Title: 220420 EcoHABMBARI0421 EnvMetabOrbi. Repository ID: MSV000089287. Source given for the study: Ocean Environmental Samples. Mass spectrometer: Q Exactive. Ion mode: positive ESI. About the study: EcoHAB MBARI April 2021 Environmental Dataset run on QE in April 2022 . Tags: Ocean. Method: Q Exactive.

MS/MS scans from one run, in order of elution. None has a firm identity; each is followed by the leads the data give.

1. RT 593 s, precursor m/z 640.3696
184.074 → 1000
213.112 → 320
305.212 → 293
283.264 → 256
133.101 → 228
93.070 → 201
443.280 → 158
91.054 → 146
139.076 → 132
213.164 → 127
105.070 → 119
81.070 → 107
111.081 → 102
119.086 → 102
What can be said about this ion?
Formula candidates: C33H54NO11+, score 0.80. Assuming C33H54NO11+: main product ions: 443.280 C27H39O5+, 305.212 C19H29O3+, 283.264 C18H35O2+, 213.164 C16H21+, 213.112 C11H17O4+, 139.076 C8H11O2+, 133.101 C10H13+, 119.086 C9H11+, 111.081 C7H11O+, 105.070 C8H9+, 93.070 C7H9+, 91.054 C7H7+, 81.070 C6H9+. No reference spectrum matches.

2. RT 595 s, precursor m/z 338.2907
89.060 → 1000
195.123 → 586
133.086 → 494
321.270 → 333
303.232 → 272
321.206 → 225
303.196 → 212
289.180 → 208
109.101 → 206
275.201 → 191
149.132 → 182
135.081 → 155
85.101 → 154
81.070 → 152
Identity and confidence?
Tentatively 2-[2-[2-(2-nonoxyethoxy)ethoxy]ethoxy]ethanol, CCCCCCCCCOCCOCCOCCOCCO or a related isomer (C17H36O5, [M+NH4]+). Class: Organooxygen compounds. (p = 0.51).
Assigned peaks: m/z 195.123 C8H19O5+ (loss of C9H21N); m/z 149.132 C11H17+ (loss of C6H23NO5); m/z 135.081 C9H11O+; m/z 109.101 C8H13+; m/z 85.101 C6H13+; m/z 81.070 C6H9+
Structure candidates for C17H36O5 [M+NH4]+, most likely first: 34% 2-[2-[2-(2-nonoxyethoxy)ethoxy]ethoxy]ethanol, CCCCCCCCCOCCOCCOCCOCCO; 66% other

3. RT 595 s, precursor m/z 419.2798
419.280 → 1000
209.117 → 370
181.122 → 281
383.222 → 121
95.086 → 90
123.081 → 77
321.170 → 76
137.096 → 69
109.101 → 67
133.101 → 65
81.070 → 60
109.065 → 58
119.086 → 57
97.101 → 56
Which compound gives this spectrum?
Tentatively smenopyrone, CCc1oc(C(C)C(O)C(C)C2=C(C)C(=O)C(C)C(C(C)CC)O2)c(C)c(=O)c1C or a related isomer (C25H38O5, [M+H]+). (p = 0.54).
Assigned peaks: m/z 419.280 C25H39O5+ (precursor); m/z 321.170 C18H25O5+ (loss of C7H14); m/z 209.117 C12H17O3+; m/z 181.122 C11H17O2+; m/z 137.096 C9H13O+; m/z 133.101 C10H13+; m/z 123.081 C8H11O+; m/z 119.086 C9H11+; m/z 109.101 C8H13+; m/z 109.065 C7H9O+; m/z 97.101 C7H13+; m/z 95.086 C7H11+; m/z 81.070 C6H9+
Structure candidates for C25H38O5 [M+H]+, most likely first: 17% smenopyrone, CCc1oc(C(C)C(O)C(C)C2=C(C)C(=O)C(C)C(C(C)CC)O2)c(C)c(=O)c1C; 83% other

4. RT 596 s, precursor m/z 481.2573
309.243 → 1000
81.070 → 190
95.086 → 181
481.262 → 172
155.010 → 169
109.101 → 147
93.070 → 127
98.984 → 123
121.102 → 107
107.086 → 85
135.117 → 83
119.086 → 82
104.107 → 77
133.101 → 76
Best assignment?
Probably LPG 16:2, C22H41O9P, as [M+H]+. (p = 0.89).
Assigned peaks: m/z 481.262 C22H42O9P+ (precursor); m/z 309.243 C19H33O3+ (loss of C3H9O6P); m/z 155.010 C3H8O5P+; m/z 135.117 C10H15+; m/z 133.101 C10H13+; m/z 121.102 C9H13+; m/z 119.086 C9H11+; m/z 109.101 C8H13+; m/z 107.086 C8H11+; m/z 98.984 H4O4P+; m/z 95.086 C7H11+; m/z 93.070 C7H9+; m/z 81.070 C6H9+

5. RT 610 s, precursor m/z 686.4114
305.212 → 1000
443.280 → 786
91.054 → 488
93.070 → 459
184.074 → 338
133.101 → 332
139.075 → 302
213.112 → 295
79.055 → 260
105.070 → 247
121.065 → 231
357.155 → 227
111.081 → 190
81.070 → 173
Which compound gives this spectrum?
Formula candidates: C35H60NO12+, score 0.79. If right, neutral C35H56O12, [M+NH4]+. Assuming C35H60NO12+: assigned ions: 357.155 C17H25O8+, 305.212 C19H29O3+, 213.112 C11H17O4+, 139.075 C8H11O2+, 133.101 C10H13+, 121.065 C8H9O+, 111.081 C7H11O+, 105.070 C8H9+, 93.070 C7H9+, 91.054 C7H7+, 81.070 C6H9+, 79.055 C6H7+. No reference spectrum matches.

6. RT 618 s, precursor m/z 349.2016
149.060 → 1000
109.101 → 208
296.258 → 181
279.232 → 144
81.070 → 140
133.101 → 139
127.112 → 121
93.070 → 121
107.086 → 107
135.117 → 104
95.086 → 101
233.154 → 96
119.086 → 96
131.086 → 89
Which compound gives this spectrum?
Likely formula C20H28O5 ([M+H]+, ion C20H29O5+). (p = 0.80).
Assigned peaks: m/z 233.154 C15H21O2+ (loss of C5H8O3); m/z 149.060 C9H9O2+; m/z 135.117 C10H15+; m/z 133.101 C10H13+; m/z 131.086 C10H11+; m/z 127.112 C8H15O+; m/z 119.086 C9H11+; m/z 109.101 C8H13+; m/z 107.086 C8H11+; m/z 95.086 C7H11+; m/z 93.070 C7H9+; m/z 81.070 C6H9+

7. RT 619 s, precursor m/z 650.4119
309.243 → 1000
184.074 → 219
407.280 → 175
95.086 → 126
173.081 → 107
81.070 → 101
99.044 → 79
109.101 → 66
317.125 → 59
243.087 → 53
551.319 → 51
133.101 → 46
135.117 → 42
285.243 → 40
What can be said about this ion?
Low-mass fragments fit 173.081 C8H13O4+, 109.101 C8H13+, 99.044 C5H7O2+, 95.086 C7H11+, 81.070 C6H9+. Formula: undetermined. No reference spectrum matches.

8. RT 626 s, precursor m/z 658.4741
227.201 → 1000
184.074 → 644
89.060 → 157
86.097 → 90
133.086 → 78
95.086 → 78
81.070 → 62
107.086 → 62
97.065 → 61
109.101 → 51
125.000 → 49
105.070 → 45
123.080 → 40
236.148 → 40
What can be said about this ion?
Low-mass fragments fit 133.086 C6H13O3+, 109.101 C8H13+, 107.086 C8H11+, 97.065 C6H9O+, 95.086 C7H11+, 89.060 C4H9O2+, 86.097 C5H12N+, 81.070 C6H9+. Formula: undetermined. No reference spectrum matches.

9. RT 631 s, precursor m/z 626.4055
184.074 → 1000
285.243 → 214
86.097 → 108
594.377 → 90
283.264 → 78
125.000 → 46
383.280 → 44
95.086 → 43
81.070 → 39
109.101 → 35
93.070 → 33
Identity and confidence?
Formula candidates: C37H56NO7+, score 0.59. Assuming C37H56NO7+: assigned ions: 383.280 C22H39O5+, 285.243 C17H33O3+, 283.264 C18H35O2+, 95.086 C7H11+, 86.097 C5H12N+. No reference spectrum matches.

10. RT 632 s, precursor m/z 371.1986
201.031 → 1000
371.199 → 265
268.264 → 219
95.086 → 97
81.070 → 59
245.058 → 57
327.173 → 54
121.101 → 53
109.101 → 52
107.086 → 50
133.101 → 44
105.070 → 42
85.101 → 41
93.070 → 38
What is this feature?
Low-mass fragments fit 121.101 C9H13+, 109.101 C8H13+, 95.086 C7H11+, 81.070 C6H9+. Formula candidates: C19H32O5P+, score 0.11. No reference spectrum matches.

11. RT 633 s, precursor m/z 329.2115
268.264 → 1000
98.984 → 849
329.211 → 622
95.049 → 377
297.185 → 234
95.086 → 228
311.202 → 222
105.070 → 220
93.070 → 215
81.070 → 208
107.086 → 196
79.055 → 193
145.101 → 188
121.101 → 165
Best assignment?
Composition C21H29O3+; not identified further. (p = 0.99).
Assigned peaks: m/z 329.211 C21H29O3+ (precursor); m/z 297.185 C20H25O2+ (loss of CH4O); m/z 145.101 C11H13+ (loss of C10H16O3); m/z 121.101 C9H13+; m/z 107.086 C8H11+; m/z 105.070 C8H9+; m/z 95.086 C7H11+; m/z 95.049 C6H7O+; m/z 93.070 C7H9+; m/z 81.070 C6H9+; m/z 79.055 C6H7+

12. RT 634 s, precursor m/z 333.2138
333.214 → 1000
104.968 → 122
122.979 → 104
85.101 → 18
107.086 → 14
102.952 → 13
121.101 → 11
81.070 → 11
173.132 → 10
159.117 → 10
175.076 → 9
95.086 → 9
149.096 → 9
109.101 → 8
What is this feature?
Low-mass fragments fit 149.096 C10H13O+, 121.101 C9H13+, 109.101 C8H13+, 107.086 C8H11+, 95.086 C7H11+, 85.101 C6H13+, 81.070 C6H9+. Formula: undetermined. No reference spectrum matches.

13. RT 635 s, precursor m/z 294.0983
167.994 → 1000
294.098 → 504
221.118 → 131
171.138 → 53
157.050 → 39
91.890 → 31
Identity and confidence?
Formula candidates: C15H20NOS2+, score 0.29. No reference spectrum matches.
